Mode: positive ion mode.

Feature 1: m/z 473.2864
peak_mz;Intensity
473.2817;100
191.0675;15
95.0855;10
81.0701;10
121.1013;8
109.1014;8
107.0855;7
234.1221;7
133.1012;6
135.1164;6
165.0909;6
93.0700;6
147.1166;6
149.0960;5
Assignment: Low-mass fragments fit 147.1166 C11H15+, 135.1164 C10H15+, 133.1012 C10H13+, 121.1013 C9H13+, 109.1014 C8H13+, 107.0855 C8H11+, 95.0855 C7H11+, 93.0700 C7H9+, 81.0701 C6H9+. Ranked ion formulas (unconfirmed): C26H42NaO6+ (96% of fragment height). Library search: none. Observed at 5.5 min.

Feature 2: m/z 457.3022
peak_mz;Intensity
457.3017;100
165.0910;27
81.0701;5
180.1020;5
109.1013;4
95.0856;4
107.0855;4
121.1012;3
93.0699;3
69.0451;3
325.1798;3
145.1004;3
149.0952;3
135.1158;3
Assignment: Low-mass fragments fit 145.1004 C11H13+, 121.1012 C9H13+, 109.1013 C8H13+, 107.0855 C8H11+, 95.0856 C7H11+, 93.0699 C7H9+, 81.0701 C6H9+, 69.0451 C3H5N2+. No confident formula. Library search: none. Observed at 5.5 min.

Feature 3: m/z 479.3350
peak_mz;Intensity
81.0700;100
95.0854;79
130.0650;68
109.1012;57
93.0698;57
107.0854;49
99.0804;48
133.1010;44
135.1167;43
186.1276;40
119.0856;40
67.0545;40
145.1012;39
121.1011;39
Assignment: C28H47O6+; most likely C28H46O6 as [M+H]+. No structure assigned. (p = 0.80). Observed at 5.6 min.
Fragment ions: 67.0545: C5H7+; 81.0700: C6H9+; 93.0698: C7H9+; 95.0854: C7H11+; 99.0804: C6H11O+; 107.0854: C8H11+; 109.1012: C8H13+; 119.0856: C9H11+; 121.1011: C9H13+; 133.1010: C10H13+; 135.1167: C10H15+; 145.1012: C11H13+

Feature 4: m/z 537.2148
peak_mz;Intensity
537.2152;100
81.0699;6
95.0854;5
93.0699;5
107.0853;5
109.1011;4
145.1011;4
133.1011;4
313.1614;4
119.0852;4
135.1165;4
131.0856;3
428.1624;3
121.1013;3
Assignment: C31H31FN2NaO4+; most likely C31H31FN2O4 as [M+Na]+. No structure assigned. Another ion of the same compound would help confirm this. (p = 0.79). Observed at 5.5 min.
Fragment ions: 81.0699: C6H9+; 93.0699: C7H9+; 95.0854: C7H11+; 107.0853: C8H11+; 109.1011: C8H13+; 119.0852: C9H11+; 131.0856: C10H11+; 133.1011: C10H13+; 135.1165: C10H15+; 145.1011: C11H13+; 313.1614: C20H22FO2+; 537.2152: C31H31FN2NaO4+ (precursor)

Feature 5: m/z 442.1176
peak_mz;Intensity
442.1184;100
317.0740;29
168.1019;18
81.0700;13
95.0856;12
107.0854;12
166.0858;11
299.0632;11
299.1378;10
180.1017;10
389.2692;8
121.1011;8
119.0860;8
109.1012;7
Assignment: Low-mass fragments fit 121.1011 C9H13+, 119.0860 C9H11+, 109.1012 C8H13+, 107.0854 C8H11+, 95.0856 C7H11+, 81.0700 C6H9+. No confident formula. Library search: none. Observed at 5.6 min.

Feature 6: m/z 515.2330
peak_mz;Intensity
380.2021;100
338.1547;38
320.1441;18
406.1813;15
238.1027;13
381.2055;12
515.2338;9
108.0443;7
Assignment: C31H32FN2O4+; most likely C31H31FN2O4 as [M+H]+. No structure assigned. (p = 0.85). Observed at 5.5 min.
Candidates for C31H31FN2O4 [M+H]+, with the chance of each: CC(C)c1c(C(=O)Nc2ccc(O)cc2)c(-c2ccccc2)c(-c2ccc(F)cc2)n1CCCCC(=O)O (in silico), p=16%; something else, p=84%
Fragment ions: 108.0443: C6H6NO+; 238.1027: C16H13FN+; 515.2338: C31H32FN2O4+ (precursor)

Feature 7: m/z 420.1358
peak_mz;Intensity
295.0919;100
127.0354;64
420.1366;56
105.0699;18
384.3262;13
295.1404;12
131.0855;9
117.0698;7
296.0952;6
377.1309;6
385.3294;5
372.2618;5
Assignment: [M+H]+ of C20H19F2N3O5, probably Dolutegravir, CC1CCOC2Cn3cc(C(=O)NCc4ccc(F)cc4F)c(=O)c(O)c3C(=O)N12. (p = 0.82). Observed at 5.5 min.
Candidates for C20H19F2N3O5 [M+H]+, with the chance of each: Dolutegravir, CC1CCOC2Cn3cc(C(=O)NCc4ccc(F)cc4F)c(=O)c(O)c3C(=O)N12, p=82%; COc1c2n(cc(C(=O)NCc3ccc(F)cc3F)c1=O)CC1OCC(C)N1C2=O, p=5%; something else, p=13%
Fragment ions: 105.0699: C8H9+; 117.0698: C9H9+; 131.0855: C10H11+; 295.0919: C19H13F2O+; 377.1309: C19H19F2N2O4+ (loss of HNCO); 420.1366: C20H20F2N3O5+ (precursor)

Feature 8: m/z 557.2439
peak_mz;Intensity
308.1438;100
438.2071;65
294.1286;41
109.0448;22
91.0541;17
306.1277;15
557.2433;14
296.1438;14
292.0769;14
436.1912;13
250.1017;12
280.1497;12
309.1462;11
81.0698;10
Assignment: C33H34FN2O5+; most likely C33H33FN2O5 as [M+H]+. No structure assigned. (p = 0.85). Observed at 5.6 min.
Candidates for C33H33FN2O5 [M+H]+, with the chance of each: CC(C)C1(C(=O)Nc2ccccc2)C(=O)N(CCC2CC(O)CC(=O)O2)C(c2ccc(F)cc2)=C1c1ccccc1, p=16%; CC(C)c1c(OC(=O)Nc2ccccc2)c(-c2ccccc2)c(-c2ccc(F)cc2)n1CCC1CC(O)CC(=O)O1, p=5%; CC(C)c1c(C(=O)Nc2ccccc2)c(-c2ccccc2O)c(-c2ccc(F)cc2)n1CCC1CC(O)CC(=O)O1 (in silico), p=3%; something else, p=76%
Fragment ions: 81.0698: C6H9+; 91.0541: C7H7+; 109.0448: C7H6F+; 250.1017: C17H13FN+; 280.1497: C19H19FN+; 557.2433: C33H34FN2O5+ (precursor)

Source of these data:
Species: Homo sapiens
Acquired on: Q Exactive
Study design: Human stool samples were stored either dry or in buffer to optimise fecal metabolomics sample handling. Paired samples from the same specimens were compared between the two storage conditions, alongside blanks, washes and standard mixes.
Run details: material: stool; treatment: stored dry (no buffer); method: C18 RP UHPLC positive, Q Exactive
Dataset: Neurogerm Core buffer-stored samples.
